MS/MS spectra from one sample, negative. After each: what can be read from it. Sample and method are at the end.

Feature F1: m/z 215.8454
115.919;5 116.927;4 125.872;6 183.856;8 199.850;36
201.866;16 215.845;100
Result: Reads as inorganic or metal-containing ion. It comes off at 266 s. CE 21.5.

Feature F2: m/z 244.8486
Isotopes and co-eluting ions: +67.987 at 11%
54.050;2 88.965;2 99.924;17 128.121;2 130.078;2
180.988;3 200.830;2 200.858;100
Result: Reads as inorganic or metal-containing ion. This scan alone may not settle the call. It comes off at 267 s. CE 21.5.

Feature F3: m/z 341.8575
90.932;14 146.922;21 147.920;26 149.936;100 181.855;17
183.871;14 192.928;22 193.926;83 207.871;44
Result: Reads as inorganic or metal-containing ion. It comes off at 268 s. CE 21.5.

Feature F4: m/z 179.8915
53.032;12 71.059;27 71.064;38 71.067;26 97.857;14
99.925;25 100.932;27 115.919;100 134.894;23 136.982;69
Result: Reads as inorganic or metal-containing ion. It comes off at 268 s. CE 21.5.

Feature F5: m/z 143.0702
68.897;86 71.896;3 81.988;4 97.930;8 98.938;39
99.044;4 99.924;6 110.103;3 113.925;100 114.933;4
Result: Reads as inorganic or metal-containing ion. The spectrum may be mixed. It comes off at 270 s. CE 21.5.

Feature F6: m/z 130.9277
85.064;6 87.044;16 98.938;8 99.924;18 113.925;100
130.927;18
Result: Reads as inorganic or metal-containing ion. It comes off at 271 s. CE 21.5.

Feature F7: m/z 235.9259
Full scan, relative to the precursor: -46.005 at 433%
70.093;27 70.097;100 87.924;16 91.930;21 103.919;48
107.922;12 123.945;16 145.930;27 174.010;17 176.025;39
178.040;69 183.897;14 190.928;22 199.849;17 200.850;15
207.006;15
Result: Reads as inorganic or metal-containing ion. This scan alone may not settle the call. It comes off at 271 s. CE 21.5.

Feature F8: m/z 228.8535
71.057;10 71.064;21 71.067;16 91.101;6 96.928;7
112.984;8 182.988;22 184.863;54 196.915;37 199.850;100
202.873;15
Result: Reads as inorganic or metal-containing ion. It comes off at 271 s. CE 21.5.

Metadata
Sample origin: Solanum lycopersicum
Mass spectrometer: Thermo Q Exactive Plus Orbitrap
Strain: Moneymaker
Material: roots
Extract: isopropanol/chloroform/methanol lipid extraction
Method: C30 reversed phase, negative mode
Treatment: control (no waterlogging)
This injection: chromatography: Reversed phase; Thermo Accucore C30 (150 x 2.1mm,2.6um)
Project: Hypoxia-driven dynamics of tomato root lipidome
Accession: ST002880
